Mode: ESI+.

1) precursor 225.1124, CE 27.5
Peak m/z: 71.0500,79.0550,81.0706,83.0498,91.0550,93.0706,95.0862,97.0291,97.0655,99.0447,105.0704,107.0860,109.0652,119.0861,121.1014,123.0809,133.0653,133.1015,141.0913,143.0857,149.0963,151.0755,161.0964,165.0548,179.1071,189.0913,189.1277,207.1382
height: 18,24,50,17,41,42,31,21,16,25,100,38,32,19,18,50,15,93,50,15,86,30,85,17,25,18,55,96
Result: Likely formula C12H16O4 ([M+H]+, ion C12H17O4+).
Peak assignments: 71.0500 C4H7O+; 79.0550 C6H7+; 81.0706 C6H9+; 83.0498 C5H7O+; 91.0550 C7H7+; 93.0706 C7H9+; 95.0862 C7H11+; 97.0291 C5H5O2+; 97.0655 C6H9O+; 99.0447 C5H7O2+; 105.0704 C8H9+; 107.0860 C8H11+; 109.0652 C7H9O+; 119.0861 C9H11+; 121.1014 C9H13+; 123.0809 C8H11O+; 133.0653 C9H9O+; 133.1015 C10H13+; 141.0913 C8H13O2+; 143.0857 C11H11+; 149.0963 C10H13O+; 151.0755 C9H11O2+; 161.0964 C11H13O+; 165.0548 C9H9O3+; 179.1071 C11H15O2+; 189.0913 C12H13O2+

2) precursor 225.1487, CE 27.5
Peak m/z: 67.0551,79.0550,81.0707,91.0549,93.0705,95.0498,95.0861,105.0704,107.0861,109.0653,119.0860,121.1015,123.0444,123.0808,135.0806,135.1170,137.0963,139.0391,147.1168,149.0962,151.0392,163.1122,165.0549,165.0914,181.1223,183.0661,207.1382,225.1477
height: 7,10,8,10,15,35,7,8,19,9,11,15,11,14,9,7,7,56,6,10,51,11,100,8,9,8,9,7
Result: Likely formula C13H20O3 ([M+H]+, ion C13H21O3+).
Peak assignments: 67.0551 C5H7+; 79.0550 C6H7+; 81.0707 C6H9+; 91.0549 C7H7+; 93.0705 C7H9+; 95.0498 C6H7O+; 95.0861 C7H11+; 105.0704 C8H9+; 107.0861 C8H11+; 109.0653 C7H9O+; 119.0860 C9H11+; 121.1015 C9H13+; 123.0444 C7H7O2+; 123.0808 C8H11O+; 135.0806 C9H11O+; 135.1170 C10H15+; 137.0963 C9H13O+; 139.0391 C7H7O3+; 147.1168 C11H15+; 149.0962 C10H13O+; 163.1122 C11H15O+; 165.0914 C10H13O2+; 181.1223 C11H17O2+; 207.1382 C13H19O2+; 225.1477 C13H21O3+ precursor

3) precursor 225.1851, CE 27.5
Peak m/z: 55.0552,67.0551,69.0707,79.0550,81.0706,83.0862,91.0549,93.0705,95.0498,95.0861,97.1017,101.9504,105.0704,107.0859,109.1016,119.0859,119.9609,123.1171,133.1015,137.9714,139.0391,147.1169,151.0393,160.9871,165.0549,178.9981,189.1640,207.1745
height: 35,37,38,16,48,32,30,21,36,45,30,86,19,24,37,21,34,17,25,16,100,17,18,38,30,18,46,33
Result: Ion formula C14H25O2+; adduct and structure open.
Peak assignments: 55.0552 C4H7+; 67.0551 C5H7+; 69.0707 C5H9+; 79.0550 C6H7+; 81.0706 C6H9+; 83.0862 C6H11+; 91.0549 C7H7+; 93.0705 C7H9+; 95.0498 C6H7O+; 95.0861 C7H11+; 97.1017 C7H13+; 105.0704 C8H9+; 107.0859 C8H11+; 109.1016 C8H13+; 119.0859 C9H11+; 123.1171 C9H15+; 147.1169 C11H15+; 189.1640 C14H21+; 207.1745 C14H23O+

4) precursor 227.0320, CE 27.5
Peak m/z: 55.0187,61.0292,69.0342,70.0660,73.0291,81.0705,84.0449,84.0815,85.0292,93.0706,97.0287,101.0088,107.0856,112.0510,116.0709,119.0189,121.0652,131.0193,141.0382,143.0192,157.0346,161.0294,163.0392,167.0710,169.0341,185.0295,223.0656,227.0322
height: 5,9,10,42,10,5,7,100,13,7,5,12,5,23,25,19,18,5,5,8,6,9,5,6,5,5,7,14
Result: Fragments with one fitting formula: 112.0510 C4H6N3O+, 97.0287 C5H5O2+, 85.0292 C4H5O2+, 84.0449 C4H6NO+, 73.0291 C3H5O2+.

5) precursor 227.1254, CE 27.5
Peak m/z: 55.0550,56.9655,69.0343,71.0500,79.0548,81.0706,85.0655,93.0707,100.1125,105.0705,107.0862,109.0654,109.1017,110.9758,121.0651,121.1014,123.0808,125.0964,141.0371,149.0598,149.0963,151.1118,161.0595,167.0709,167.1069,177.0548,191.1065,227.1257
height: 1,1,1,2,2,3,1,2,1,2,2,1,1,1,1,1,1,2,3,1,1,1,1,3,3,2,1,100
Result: Best ion formula, uncertain: C10H20NaO4+. The call may need more than this one scan.
Peak assignments: 55.0550 C4H7+; 69.0343 C4H5O+; 71.0500 C4H7O+; 79.0548 C6H7+; 81.0706 C6H9+; 85.0655 C5H9O+; 93.0707 C7H9+; 105.0705 C8H9+; 107.0862 C8H11+; 109.0654 C7H9O+; 109.1017 C8H13+; 121.0651 C8H9O+; 121.1014 C9H13+; 123.0808 C8H11O+; 125.0964 C8H13O+; 149.0963 C10H13O+; 151.1118 C10H15O+; 167.1069 C10H15O2+; 227.1257 C10H20NaO4+ precursor

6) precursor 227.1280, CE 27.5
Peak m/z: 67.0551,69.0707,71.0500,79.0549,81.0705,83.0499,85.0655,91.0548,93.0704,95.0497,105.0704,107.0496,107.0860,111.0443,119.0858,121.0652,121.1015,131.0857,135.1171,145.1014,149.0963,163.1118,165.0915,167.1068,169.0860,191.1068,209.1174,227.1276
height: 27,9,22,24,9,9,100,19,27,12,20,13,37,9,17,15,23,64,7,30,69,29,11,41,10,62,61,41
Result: Likely 12-hydroxyjasmonic acid, O=C(O)CC1CCC(=O)C1CC=CCCO (C12H18O4, [M+H]+). Likely class: Fatty Acyls.
Structure candidates for C12H18O4 [M+H]+, most likely first: 12-hydroxyjasmonic acid, O=C(O)CC1CCC(=O)C1CC=CCCO (87%); 5-[2-(5-acetyloxolan-2-yl)ethyl]oxolan-2-one, CC(=O)C1CCC(CCC2CCC(=O)O2)O1 (3%); none of these (10%)
Peak assignments: 67.0551 C5H7+; 69.0707 C5H9+; 71.0500 C4H7O+ (piece *C=CCCO); 79.0549 C6H7+; 81.0705 C6H9+; 83.0499 C5H7O+; 85.0655 C5H9O+ (piece *CC=CCCO); 91.0548 C7H7+; 93.0704 C7H9+; 95.0497 C6H7O+; 105.0704 C8H9+; 107.0496 C7H7O+; 107.0860 C8H11+; 111.0443 C6H7O2+; 119.0858 C9H11+; 121.0652 C8H9O+; 121.1015 C9H13+; 131.0857 C10H11+; 135.1171 C10H15+; 145.1014 C11H13+; 149.0963 C10H13O+; 163.1118 C11H15O+; 165.0915 C10H13O2+; 167.1068 C10H15O2+ (piece *C1CCC(=O)C1CC=CCCO); 169.0860 C9H13O3+; 191.1068 C12H15O2+; 209.1174 C12H17O3+; 227.1276 C12H19O4+ precursor

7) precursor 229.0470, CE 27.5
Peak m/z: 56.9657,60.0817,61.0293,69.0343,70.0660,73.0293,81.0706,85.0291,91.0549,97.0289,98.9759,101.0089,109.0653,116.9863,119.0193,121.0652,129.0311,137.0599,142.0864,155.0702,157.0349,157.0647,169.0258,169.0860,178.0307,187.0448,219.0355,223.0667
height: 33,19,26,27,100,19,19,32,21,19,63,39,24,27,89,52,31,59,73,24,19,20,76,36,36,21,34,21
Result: Neutral losses: C2H4O2 to 169.0258. Fragments with one fitting formula: 157.0647 C11H9O+, 121.0652 C8H9O+, 109.0653 C7H9O+, 97.0289 C5H5O2+, 91.0549 C7H7+, 85.0291 C4H5O2+. Commonly read as 91.0549 (benzyl or tropylium), 85.0291 (the acylcarnitine marker), though other structures fit.

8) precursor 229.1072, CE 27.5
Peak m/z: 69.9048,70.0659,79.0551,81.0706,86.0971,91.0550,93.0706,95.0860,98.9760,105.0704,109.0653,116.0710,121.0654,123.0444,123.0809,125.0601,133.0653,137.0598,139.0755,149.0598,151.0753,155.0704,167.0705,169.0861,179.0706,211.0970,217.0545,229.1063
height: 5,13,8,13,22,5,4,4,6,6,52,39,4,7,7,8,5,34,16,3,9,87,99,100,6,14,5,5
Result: Neutral losses: H2O to 211.0970, C2H4O2 to 169.0861. Fragments with one fitting formula: 155.0704 C8H11O3+, 125.0601 C7H9O2+, 123.0809 C8H11O+, 123.0444 C7H7O2+, 109.0653 C7H9O+, 105.0704 C8H9+, 86.0971 C5H12N+, 81.0706 C6H9+. Commonly read as 86.0971 (leucine or isoleucine immonium), though other structures fit.

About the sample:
Organism listed for the study: Osmanthus fragrans
MS platform: Q Exactive
Project: Reference metabolome of Osmanthus fragrans, several tissues, redundant spectra removed
